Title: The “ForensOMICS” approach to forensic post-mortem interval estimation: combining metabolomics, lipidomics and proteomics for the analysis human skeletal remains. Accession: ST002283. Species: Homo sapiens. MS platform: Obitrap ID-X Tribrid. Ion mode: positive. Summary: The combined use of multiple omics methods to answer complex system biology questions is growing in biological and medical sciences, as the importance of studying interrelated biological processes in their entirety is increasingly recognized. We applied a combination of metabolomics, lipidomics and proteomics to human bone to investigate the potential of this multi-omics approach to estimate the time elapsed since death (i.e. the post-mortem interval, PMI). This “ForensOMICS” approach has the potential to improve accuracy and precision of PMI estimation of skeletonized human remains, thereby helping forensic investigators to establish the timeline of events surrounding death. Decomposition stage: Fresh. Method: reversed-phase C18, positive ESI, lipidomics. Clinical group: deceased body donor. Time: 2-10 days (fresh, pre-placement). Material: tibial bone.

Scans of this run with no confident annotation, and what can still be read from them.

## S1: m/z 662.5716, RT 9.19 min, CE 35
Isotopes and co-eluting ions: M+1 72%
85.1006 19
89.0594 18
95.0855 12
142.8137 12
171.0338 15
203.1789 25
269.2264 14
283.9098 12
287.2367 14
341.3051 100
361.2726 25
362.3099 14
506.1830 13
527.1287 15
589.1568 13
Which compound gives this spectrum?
Ion C41H76NO5+, likely [M+NH4]+ of C41H72O5; structure open. Estimated probability 0.99.
Peak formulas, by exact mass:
85.1006 = C6H13+
95.0855 = C7H11+
203.1789 = C15H23+
269.2264 = C20H29+
287.2367 = C20H31O+
341.3051 = C21H41O3+
361.2726 = C23H37O3+

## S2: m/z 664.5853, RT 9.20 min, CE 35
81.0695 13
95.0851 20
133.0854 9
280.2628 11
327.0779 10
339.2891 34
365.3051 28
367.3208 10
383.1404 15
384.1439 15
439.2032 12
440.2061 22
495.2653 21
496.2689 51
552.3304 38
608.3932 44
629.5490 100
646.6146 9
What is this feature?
Ion C41H78NO5+, likely [M+NH4]+ of C41H74O5; structure open. The spectrum may be mixed.

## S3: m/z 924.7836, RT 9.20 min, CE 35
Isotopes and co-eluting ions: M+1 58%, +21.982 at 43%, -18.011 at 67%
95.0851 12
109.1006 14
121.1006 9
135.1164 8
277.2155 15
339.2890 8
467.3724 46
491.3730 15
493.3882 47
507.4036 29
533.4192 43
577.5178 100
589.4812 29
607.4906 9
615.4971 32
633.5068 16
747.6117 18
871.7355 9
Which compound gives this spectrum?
Tentative composition C55H106NO9+.
Peak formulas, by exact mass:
95.0851 = C7H11+
109.1006 = C8H13+
121.1006 = C9H13+
135.1164 = C10H15+
277.2155 = C18H29O2+
339.2890 = C21H39O3+
467.3724 = C28H51O5+
491.3730 = C30H51O5+
493.3882 = C30H53O5+
507.4036 = C31H55O5+
577.5178 = C37H69O4+
607.4906 = C37H67O6+
871.7355 = C55H99O7+

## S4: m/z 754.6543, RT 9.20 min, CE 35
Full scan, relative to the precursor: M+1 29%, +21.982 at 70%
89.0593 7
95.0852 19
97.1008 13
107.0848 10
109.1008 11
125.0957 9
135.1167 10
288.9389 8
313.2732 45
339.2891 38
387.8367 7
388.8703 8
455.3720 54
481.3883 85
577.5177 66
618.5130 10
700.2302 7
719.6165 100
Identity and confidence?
Tentative composition C45H88NO7+.
Peak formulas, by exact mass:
95.0852 = C7H11+
97.1008 = C7H13+
107.0848 = C8H11+
109.1008 = C8H13+
125.0957 = C8H13O+
135.1167 = C10H15+
313.2732 = C19H37O3+
339.2891 = C21H39O3+
455.3720 = C27H51O5+
481.3883 = C29H53O5+
577.5177 = C37H69O4+
719.6165 = C45H83O6+

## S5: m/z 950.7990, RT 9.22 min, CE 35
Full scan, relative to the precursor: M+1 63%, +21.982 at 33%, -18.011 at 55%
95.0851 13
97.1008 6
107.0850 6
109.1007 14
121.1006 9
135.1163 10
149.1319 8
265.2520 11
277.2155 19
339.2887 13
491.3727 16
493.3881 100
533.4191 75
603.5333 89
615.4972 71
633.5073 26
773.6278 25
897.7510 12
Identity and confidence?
Tentative composition C57H108NO9+.
Peak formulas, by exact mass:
95.0851 = C7H11+
97.1008 = C7H13+
107.0850 = C8H11+
109.1007 = C8H13+
121.1006 = C9H13+
135.1163 = C10H15+
149.1319 = C11H17+
265.2520 = C18H33O+
277.2155 = C18H29O2+
339.2887 = C21H39O3+
491.3727 = C30H51O5+
493.3881 = C30H53O5+
533.4191 = C33H57O5+
603.5333 = C39H71O4+
633.5073 = C39H69O6+
897.7510 = C57H101O7+

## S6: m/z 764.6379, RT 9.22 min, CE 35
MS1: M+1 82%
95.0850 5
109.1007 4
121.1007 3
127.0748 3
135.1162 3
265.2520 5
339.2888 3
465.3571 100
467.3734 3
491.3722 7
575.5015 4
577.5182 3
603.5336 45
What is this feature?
Tentative composition C46H86NO7+.
Peak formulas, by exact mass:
95.0850 = C7H11+
265.2520 = C18H33O+
465.3571 = C28H49O5+
491.3722 = C30H51O5+
603.5336 = C39H71O4+

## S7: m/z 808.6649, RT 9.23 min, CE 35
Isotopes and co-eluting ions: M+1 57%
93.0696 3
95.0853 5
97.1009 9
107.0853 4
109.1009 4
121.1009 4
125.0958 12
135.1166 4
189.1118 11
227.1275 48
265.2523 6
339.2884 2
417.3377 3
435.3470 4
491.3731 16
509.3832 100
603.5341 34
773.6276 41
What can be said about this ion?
Tentative composition C48H90NO8+.
Peak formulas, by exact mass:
95.0853 = C7H11+
97.1009 = C7H13+
109.1009 = C8H13+
125.0958 = C8H13O+
189.1118 = C9H17O4+
227.1275 = C12H19O4+
265.2523 = C18H33O+
491.3731 = C30H51O5+
509.3832 = C30H53O6+
603.5341 = C39H71O4+
773.6276 = C48H85O7+

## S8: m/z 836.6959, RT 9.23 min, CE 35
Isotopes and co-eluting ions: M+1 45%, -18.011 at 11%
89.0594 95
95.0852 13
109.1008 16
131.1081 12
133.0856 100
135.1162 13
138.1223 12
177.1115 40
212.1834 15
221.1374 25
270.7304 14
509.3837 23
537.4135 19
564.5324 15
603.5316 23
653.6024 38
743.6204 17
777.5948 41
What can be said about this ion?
Tentative composition C50H94NO8+.
Peak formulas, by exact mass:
95.0852 = C7H11+
109.1008 = C8H13+
135.1162 = C10H15+
509.3837 = C30H53O6+
537.4135 = C32H57O6+
564.5324 = C36H70NO3+
603.5316 = C39H71O4+

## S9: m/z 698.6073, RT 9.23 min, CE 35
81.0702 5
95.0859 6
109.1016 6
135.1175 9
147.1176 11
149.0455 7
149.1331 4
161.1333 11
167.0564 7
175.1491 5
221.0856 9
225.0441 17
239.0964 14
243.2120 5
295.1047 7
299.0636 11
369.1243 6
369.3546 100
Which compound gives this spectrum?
Tentative composition C45H80NO4+. This scan alone may not settle the call. The spectrum may be mixed.

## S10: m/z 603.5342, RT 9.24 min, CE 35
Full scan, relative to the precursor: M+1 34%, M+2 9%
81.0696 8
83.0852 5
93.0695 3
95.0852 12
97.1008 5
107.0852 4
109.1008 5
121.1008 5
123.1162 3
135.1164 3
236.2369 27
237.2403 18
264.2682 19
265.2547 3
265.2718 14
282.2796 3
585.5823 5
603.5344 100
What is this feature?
Tentative composition C39H71O4+. The call may need more than this one scan.

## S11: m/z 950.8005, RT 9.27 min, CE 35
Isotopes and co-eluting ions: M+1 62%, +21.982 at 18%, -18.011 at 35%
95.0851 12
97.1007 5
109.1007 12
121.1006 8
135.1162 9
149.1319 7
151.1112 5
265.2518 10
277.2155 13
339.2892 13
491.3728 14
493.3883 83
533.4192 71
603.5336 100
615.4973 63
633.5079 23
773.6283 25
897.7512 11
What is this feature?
Tentative composition C57H108NO9+.
Peak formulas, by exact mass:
95.0851 = C7H11+
97.1007 = C7H13+
109.1007 = C8H13+
121.1006 = C9H13+
135.1162 = C10H15+
149.1319 = C11H17+
151.1112 = C10H15O+
265.2518 = C18H33O+
277.2155 = C18H29O2+
339.2892 = C21H39O3+
491.3728 = C30H51O5+
493.3883 = C30H53O5+
533.4192 = C33H57O5+
603.5336 = C39H71O4+
633.5079 = C39H69O6+
897.7512 = C57H101O7+

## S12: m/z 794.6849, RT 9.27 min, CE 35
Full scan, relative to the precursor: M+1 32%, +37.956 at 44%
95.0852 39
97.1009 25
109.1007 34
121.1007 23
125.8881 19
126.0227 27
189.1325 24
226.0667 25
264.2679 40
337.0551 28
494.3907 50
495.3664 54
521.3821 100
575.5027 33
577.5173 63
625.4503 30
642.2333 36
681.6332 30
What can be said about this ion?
Tentative composition C48H92NO7+. This scan alone may not settle the call.

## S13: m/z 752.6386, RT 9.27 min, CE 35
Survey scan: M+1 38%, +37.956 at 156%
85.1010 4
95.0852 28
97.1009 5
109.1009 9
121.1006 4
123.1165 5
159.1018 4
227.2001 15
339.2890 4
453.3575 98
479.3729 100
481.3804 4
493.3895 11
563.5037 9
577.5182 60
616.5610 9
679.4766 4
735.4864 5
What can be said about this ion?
Tentative composition C45H86NO7+.
Peak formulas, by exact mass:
95.0852 = C7H11+
97.1009 = C7H13+
109.1009 = C8H13+
123.1165 = C9H15+
159.1018 = C8H15O3+
227.2001 = C14H27O2+
453.3575 = C27H49O5+
479.3729 = C29H51O5+
563.5037 = C36H67O4+
577.5182 = C37H69O4+

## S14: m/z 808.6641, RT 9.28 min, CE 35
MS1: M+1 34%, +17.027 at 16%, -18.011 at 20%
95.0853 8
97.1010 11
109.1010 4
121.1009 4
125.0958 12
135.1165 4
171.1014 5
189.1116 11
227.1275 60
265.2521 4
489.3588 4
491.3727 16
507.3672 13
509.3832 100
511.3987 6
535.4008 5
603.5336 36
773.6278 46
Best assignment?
Tentative composition C48H90NO8+.
Peak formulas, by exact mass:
95.0853 = C7H11+
97.1010 = C7H13+
109.1010 = C8H13+
121.1009 = C9H13+
125.0958 = C8H13O+
135.1165 = C10H15+
171.1014 = C9H15O3+
189.1116 = C9H17O4+
227.1275 = C12H19O4+
491.3727 = C30H51O5+
507.3672 = C30H51O6+
509.3832 = C30H53O6+
511.3987 = C30H55O6+
603.5336 = C39H71O4+
773.6278 = C48H85O7+

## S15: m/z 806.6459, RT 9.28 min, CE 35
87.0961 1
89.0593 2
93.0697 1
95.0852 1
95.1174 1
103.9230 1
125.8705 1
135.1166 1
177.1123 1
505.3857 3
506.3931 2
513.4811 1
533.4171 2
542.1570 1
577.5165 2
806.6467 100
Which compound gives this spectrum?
Probably HexCer 40:1;O2, C46H89NO8, as [M+Na]+. Another ion of the same compound would help confirm this. Estimated probability 0.89. The spectrum may be mixed.
Peak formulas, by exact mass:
93.0697 = C7H9+
95.0852 = C7H11+
135.1166 = C10H15+
505.3857 = C29H54NaO5+
533.4171 = C31H58NaO5+
806.6467 = C46H89NNaO8+ (precursor)
